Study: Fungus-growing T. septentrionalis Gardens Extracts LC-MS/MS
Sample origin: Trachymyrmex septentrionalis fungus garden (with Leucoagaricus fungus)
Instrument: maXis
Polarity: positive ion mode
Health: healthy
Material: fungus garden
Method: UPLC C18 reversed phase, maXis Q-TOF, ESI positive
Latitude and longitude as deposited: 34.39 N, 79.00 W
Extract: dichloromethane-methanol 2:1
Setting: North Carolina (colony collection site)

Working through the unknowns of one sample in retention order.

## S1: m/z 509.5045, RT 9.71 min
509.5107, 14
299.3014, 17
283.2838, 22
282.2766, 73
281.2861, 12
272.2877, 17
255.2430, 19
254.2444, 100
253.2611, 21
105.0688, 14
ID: The ion is C32H65N2O2+. A better scan would help confirm this. Much of the strong signal is not assigned to this ion.

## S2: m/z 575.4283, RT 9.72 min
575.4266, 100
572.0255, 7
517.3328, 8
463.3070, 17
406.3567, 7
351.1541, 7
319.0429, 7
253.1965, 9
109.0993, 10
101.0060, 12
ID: Tentative composition C33H60NaO6+. A better scan would help confirm this.

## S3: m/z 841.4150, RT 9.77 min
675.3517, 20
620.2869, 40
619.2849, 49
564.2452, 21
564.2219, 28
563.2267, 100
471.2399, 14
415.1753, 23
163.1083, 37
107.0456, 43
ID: [M+H]+ of C49H60O12; best candidate, uncertain: CC(C)(C)c1cc(CCC(=O)OCC(COC(=O)CCc2ccc(O)cc2)(COC(=O)CCc2ccc(O)cc2)COC(=O)CCc2ccc(O)cc2)cc(C(C)(C)C)c1O. Class: Carboxylic acids and derivatives.
Possible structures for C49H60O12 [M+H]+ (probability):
  60% CC(C)(C)c1cc(CCC(=O)OCC(COC(=O)CCc2ccc(O)cc2)(COC(=O)CCc2ccc(O)cc2)COC(=O)CCc2ccc(O)cc2)cc(C(C)(C)C)c1O
  40% something else
Assigned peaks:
  620.2869: C32H44O12+•
  564.2219: C28H36O12+•
  563.2267: C32H35O9+
  471.2399: C27H35O7+
  415.1753: C23H27O7+

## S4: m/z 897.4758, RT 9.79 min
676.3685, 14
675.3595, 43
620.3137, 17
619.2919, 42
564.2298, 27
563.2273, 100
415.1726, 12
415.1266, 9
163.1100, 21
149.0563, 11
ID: Tentative composition C53H69O12+.
Possible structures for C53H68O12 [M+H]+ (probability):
  14% CC(C)(C)c1cc(CCC(=O)OCC(COC(=O)CCc2ccc(O)cc2)(COC(=O)CCc2ccc(O)cc2)COC(=O)CCc2cc(C(C)(C)C)c(O)c(C(C)(C)C)c2)ccc1O (in silico)
  86% something else
Assigned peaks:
  620.3137: C40H44O6+•
  619.2919: C36H43O9+
  563.2273: C32H35O9+
  415.1266: C18H23O11+

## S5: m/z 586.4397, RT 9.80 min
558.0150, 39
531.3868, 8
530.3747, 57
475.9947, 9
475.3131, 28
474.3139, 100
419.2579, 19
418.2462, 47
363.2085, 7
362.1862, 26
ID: C36H61NO3P+; most likely C36H60NO3P as [M+H]+. No structure assigned. Class: Benzene and substituted derivatives. A better scan would help confirm this.
Assigned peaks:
  530.3747: C32H53NO3P+ loss of C4H8
  474.3139: C28H45NO3P+
  419.2579: C24H38NO3P+•
  363.2085: C21H32O3P+
  362.1862: C20H29NO3P+

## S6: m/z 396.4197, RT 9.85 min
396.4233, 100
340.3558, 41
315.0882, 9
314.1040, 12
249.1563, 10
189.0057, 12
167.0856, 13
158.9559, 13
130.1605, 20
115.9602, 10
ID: Tentative composition C26H54NO+.

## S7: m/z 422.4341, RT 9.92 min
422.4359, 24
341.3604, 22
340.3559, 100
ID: Likely N-cyclohexyldocosanamide, CCCCCCCCCCCCCCCCCCCCCC(=O)NC1CCCCC1 or a close isomer (C28H55NO, [M+H]+). Class: Fatty Acyls.
Possible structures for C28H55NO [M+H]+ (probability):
  74% N-cyclohexyldocosanamide, CCCCCCCCCCCCCCCCCCCCCC(=O)NC1CCCCC1
  26% something else
Assigned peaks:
  422.4359: C28H56NO+ precursor
  340.3559: C22H46NO+ loss of C6H10

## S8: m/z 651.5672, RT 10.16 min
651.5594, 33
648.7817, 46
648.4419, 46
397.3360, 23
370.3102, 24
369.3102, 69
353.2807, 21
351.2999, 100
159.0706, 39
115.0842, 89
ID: Tentative composition C39H75N2O5+.
